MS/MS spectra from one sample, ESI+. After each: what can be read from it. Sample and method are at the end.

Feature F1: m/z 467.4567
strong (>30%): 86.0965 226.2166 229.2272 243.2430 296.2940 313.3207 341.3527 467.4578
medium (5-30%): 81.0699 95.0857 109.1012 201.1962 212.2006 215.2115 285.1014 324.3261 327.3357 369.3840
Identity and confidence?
Tentative formulas, best first: C29H59N2O2+ (95% of fragment height). Top candidate: [M+H]+ of C29H58N2O2. If C29H59N2O2+: fragment formulas: 369.3840 C23H49N2O+, 341.3527 C21H45N2O+, 327.3357 C20H43N2O+, 324.3261 C21H42NO+, 313.3207 C19H41N2O+, 296.2940 C19H38NO+, 243.2430 C14H31N2O+, 229.2272 C13H29N2O+, 226.2166 C14H28NO+, 215.2115 C12H27N2O+, 212.2006 C13H26NO+, 201.1962 C11H25N2O+, 109.1012 C8H13+, 95.0857 C7H11+, 86.0965 C5H12N+, 81.0699 C6H9+. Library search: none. Retention time: 431 s.

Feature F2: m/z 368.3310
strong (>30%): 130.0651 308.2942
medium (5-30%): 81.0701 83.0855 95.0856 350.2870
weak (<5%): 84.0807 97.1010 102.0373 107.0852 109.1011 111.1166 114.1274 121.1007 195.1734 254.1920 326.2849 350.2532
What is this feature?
Ion formula probably C26H42N+. A better scan would help confirm this. Retention time: 438 s.

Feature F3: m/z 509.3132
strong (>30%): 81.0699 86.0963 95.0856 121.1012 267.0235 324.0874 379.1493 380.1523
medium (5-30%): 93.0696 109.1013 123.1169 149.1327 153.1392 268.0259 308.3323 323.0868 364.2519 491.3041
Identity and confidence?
Losses from the precursor: H2O to 491.3041. Low-mass fragments fit 153.1392 C9H17N2+, 149.1327 C11H17+, 123.1169 C9H15+, 121.1012 C9H13+, 109.1013 C8H13+, 95.0856 C7H11+, 93.0696 C7H9+, 86.0963 C5H12N+, 81.0699 C6H9+. Commonly read as 86.0963 (leucine or isoleucine immonium), though other structures fit. Formula: undetermined. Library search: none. Retention time: 421 s.

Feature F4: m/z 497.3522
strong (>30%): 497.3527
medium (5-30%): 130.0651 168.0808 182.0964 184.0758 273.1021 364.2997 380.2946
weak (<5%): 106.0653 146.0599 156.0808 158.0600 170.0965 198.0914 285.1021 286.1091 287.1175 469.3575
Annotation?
Losses from the precursor: CO to 469.3575. Low-mass fragments fit 170.0965 C12H12N+, 156.0808 C11H10N+, 130.0651 C9H8N+, 106.0653 C7H8N+. Commonly read as 130.0651 (indole methylene), though other structures fit. Tentative formulas, best first: C34H45N2O+ (100% of fragment height). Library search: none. Retention time: 436 s.

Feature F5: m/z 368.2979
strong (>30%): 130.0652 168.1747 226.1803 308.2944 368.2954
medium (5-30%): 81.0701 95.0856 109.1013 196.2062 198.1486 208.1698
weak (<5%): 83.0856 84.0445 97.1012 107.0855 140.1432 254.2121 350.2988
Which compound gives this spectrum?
Low-mass fragments fit 168.1747 C11H22N+, 140.1432 C9H18N+, 130.0652 C9H8N+, 109.1013 C8H13+, 107.0855 C8H11+, 97.1012 C7H13+, 95.0856 C7H11+, 84.0445 C4H6NO+, 83.0856 C6H11+, 81.0701 C6H9+. Commonly read as 130.0652 (indole methylene), though other structures fit. Tentative formulas, best first: C22H42NOS+ (80% of fragment height). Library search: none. Retention time: 435 s.

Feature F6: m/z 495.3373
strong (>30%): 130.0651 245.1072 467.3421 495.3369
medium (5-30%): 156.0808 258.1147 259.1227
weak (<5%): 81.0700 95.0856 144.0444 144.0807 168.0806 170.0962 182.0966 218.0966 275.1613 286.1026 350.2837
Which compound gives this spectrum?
Losses from the precursor: CO to 467.3421. Low-mass fragments fit 156.0808 C11H10N+, 130.0651 C9H8N+. Commonly read as 130.0651 (indole methylene), though other structures fit. Formula: undetermined. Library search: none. Retention time: 423 s.

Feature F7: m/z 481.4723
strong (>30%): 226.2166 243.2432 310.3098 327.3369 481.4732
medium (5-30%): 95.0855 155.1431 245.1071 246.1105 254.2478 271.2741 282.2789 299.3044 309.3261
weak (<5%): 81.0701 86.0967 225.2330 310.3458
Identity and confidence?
Tentative formulas, best first: C30H61N2O2+ (95% of fragment height). Top candidate: [M+H]+ of C30H60N2O2. If C30H61N2O2+: peaks explained: 327.3369 C20H43N2O+, 310.3098 C20H40NO+, 309.3261 C20H41N2+, 299.3044 C18H39N2O+, 282.2789 C18H36NO+, 271.2741 C16H35N2O+, 254.2478 C16H32NO+, 243.2432 C14H31N2O+, 226.2166 C14H28NO+, 155.1431 C10H19O+, 95.0855 C7H11+. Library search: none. Retention time: 446 s.

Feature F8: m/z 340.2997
strong (>30%): 130.0652 [C9H8N+]
medium (5-30%): 340.3003 [C24H38N+ precursor]
weak (<5%): 81.0700 83.0857 84.0889 96.0887 97.1010 98.1046 121.1013 136.1199 144.0811 305.3106 322.2567 323.3218
Which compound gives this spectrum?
Ion formula probably C24H38N+. Confidence 0.75. Retention time: 439 s.
Candidates for C24H37N [M+H]+, with the chance of each: 2-methyl-1-undecyl-2,3,4,9-tetrahydro-1H-carbazole, CCCCCCCCCCCC1c2[nH]c3ccccc3c2CCC1C, p=9% | 1-dodecyl-2,3,4,9-tetrahydro-1H-carbazole, CCCCCCCCCCCCC1CCCc2c1[nH]c1ccccc21, p=5% | 1,2-dihexyl-2,3,4,9-tetrahydro-1H-carbazole, CCCCCCC1CCc2c([nH]c3ccccc23)C1CCCCCC, p=4% | not listed, p=82%

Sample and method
Species: Homo sapiens
Instrument: Q Exactive
Study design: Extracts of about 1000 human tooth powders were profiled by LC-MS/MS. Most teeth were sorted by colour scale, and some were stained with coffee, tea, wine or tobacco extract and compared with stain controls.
Extract: methanol-water (1:1)
Material: tooth powder
Method: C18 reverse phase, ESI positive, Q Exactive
Clinical group: no disease reported
Dataset: phase2 1000 teeth
Keywords: Teeth, Stains
Accession: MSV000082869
